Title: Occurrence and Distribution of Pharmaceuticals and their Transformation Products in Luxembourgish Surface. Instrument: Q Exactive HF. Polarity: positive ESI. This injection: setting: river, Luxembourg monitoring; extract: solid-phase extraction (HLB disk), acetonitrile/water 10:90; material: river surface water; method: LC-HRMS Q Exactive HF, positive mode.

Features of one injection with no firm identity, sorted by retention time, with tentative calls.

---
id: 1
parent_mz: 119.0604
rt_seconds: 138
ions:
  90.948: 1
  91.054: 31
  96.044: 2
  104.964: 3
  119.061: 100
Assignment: C7H7N2+; most likely C7H6N2 as [M+H]+. No structure assigned.

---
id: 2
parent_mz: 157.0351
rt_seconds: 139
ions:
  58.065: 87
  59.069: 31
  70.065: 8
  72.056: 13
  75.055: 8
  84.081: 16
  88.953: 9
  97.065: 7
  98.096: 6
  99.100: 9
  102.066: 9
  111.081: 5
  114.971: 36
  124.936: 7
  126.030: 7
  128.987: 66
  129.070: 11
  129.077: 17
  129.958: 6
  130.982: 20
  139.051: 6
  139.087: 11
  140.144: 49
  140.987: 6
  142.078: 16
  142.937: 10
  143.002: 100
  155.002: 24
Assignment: Unassigned.

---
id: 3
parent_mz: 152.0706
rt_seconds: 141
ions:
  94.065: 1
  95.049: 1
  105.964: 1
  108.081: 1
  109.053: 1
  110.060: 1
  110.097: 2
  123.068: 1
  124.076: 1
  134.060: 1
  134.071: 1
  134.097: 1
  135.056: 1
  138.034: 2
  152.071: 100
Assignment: Ion formula C8H10NO2+; adduct and structure open.

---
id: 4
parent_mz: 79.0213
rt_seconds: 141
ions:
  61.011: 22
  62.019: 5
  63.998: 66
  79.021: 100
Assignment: C2H6OS, seen as [M+H]+; assigned to Dimethyl sulfoxide, C[S+](C)[O-].
Peaks:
  m/z 79.021 precursor
  m/z 61.011 C2H5S+ (H2O lost)
Candidates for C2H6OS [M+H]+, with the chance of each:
  Dimethyl sulfoxide, C[S+](C)[O-] 0.90
  something else 0.10

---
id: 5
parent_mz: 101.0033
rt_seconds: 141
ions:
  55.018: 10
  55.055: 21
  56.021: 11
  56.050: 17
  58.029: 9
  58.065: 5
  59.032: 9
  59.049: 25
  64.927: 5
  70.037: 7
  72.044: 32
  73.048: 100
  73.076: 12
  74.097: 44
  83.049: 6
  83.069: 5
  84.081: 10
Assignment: Ion formula C2H6NaOS+; adduct and structure open. This ion alone may not settle the call.

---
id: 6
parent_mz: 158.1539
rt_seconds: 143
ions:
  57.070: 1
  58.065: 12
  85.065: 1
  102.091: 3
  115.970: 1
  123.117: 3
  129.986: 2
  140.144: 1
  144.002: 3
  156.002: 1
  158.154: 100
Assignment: Tentatively 2,2,6,6-Tetramethyl-4-piperidinol, CC1(C)CC(O)CC(C)(C)N1 (C9H19NO, [M+H]+).
Peaks:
  m/z 158.154 precursor
  m/z 140.144 C9H18N+ (H2O lost)
  m/z 123.117 C9H15+ (H2O + NH3 lost)
  m/z 102.091 C5H12NO+ (C4H8 lost)
  m/z 85.065 C5H9O+ (C4H11N lost)
  m/z 58.065 C3H8N+
  m/z 57.070 C4H9+
Candidates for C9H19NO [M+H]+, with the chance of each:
  2,2,6,6-Tetramethyl-4-piperidinol, CC1(C)CC(O)CC(C)(C)N1 0.64
  6-ethyl-2,2-dimethylpiperidin-4-ol, CCC1CC(O)CC(C)(C)N1 0.05
  something else 0.31

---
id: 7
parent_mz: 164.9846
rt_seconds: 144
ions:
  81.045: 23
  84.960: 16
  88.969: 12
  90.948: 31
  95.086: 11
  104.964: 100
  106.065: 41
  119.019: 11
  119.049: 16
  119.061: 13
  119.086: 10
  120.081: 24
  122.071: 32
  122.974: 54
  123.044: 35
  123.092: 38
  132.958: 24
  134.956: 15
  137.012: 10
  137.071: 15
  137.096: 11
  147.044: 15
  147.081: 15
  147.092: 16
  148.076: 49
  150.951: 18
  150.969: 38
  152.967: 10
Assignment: Likely iron adduct ion: FeC3H9O4+.

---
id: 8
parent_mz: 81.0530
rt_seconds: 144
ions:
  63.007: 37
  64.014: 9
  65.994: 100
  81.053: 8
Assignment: Tentative composition C5H6N+. The selected precursor is its M+1 isotope peak.

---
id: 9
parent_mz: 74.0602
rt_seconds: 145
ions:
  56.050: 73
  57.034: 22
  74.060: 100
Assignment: C3H8NO+; most likely C3H7NO as [M+H]+. No structure assigned. A better scan would help confirm this.
Peaks:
  m/z 74.060 precursor
  m/z 57.034 C3H5O+ (NH3 lost)
  m/z 56.050 C3H6N+ (H2O lost)
Candidates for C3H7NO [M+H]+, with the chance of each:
  Aminoacetone, CC(=O)CN 0.46
  something else 0.54

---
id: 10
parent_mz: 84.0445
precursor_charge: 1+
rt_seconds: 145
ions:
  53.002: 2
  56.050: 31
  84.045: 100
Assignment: C4H6NO+; most likely C4H5NO as [M+H]+. No structure assigned. A better scan would help confirm this.
Peaks:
  m/z 84.045 precursor
  m/z 56.050 C3H6N+ (CO lost)
  m/z 53.002 C3HO+ (CH5N lost)

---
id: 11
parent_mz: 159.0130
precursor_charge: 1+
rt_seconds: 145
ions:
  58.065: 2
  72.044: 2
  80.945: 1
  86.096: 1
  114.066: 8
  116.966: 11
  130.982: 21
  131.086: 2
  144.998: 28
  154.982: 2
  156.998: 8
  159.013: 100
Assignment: Neutral losses: C2H4 to 130.982, C3H6 to 116.966.

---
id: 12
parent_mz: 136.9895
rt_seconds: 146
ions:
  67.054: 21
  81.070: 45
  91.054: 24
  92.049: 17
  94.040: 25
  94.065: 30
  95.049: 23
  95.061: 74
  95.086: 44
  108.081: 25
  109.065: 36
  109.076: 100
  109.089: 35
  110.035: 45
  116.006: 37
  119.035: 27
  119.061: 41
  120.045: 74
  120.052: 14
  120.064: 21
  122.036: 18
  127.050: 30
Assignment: Unknown.

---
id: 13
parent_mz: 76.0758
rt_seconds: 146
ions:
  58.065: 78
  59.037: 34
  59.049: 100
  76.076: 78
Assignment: C3H10NO+; most likely C3H9NO as [M+H]+. No structure assigned. Likely class: Organonitrogen compounds.
Peaks:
  m/z 76.076 precursor
  m/z 59.049 C3H7O+ (NH3 lost)
  m/z 58.065 C3H8N+ (H2O lost)
Candidates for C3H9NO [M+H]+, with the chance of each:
  Alaninol, CC(N)CO 0.19
  3-Amino-1-propanol, NCCCO 0.06
  1-Amino-2-propanol, CC(O)CN 0.04
  something else 0.71

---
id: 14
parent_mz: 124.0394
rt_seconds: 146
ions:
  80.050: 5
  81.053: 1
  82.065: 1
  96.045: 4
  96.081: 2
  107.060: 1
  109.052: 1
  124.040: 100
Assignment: [M+H]+ of C6H5NO2, probably nicotinic acid, O=C(O)c1cccnc1.
Peaks:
  m/z 124.040 precursor
  m/z 96.045 C5H6NO+ (CO lost)
  m/z 80.050 C5H6N+ (CO2 lost)
Candidates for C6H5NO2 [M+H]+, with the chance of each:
  nicotinic acid, O=C(O)c1cccnc1 0.84
  something else 0.16

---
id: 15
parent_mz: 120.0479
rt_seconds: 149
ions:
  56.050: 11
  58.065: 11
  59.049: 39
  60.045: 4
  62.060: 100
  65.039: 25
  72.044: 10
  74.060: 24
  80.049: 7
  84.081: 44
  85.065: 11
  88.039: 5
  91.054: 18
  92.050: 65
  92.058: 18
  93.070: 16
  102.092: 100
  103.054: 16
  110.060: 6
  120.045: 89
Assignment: Low-mass fragments fit 74.060 C3H8NO+, 72.044 C3H6NO+, 62.060 C2H8NO+, 59.049 C3H7O+, 58.065 C3H8N+, 56.050 C3H6N+.

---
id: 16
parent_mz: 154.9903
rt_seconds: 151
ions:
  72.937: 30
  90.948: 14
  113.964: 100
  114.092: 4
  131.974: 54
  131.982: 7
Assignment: Likely inorganic or metal-containing ion.

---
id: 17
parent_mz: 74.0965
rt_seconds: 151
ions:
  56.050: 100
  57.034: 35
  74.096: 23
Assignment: Ion formula C4H12N+; adduct and structure open.

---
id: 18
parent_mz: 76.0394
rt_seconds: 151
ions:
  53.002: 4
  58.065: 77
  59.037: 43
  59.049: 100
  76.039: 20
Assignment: Ion formula C2H6NO2+; adduct and structure open. Some main peaks are unassigned, so the spectrum may be mixed.

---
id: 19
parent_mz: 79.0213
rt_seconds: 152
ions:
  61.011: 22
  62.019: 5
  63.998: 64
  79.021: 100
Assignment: C2H6OS, seen as [M+H]+; assigned to Dimethyl sulfoxide, C[S+](C)[O-].
Peaks:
  m/z 79.021 precursor
  m/z 61.011 C2H5S+ (H2O lost)
Candidates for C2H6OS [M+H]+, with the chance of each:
  Dimethyl sulfoxide, C[S+](C)[O-] 0.90
  something else 0.10
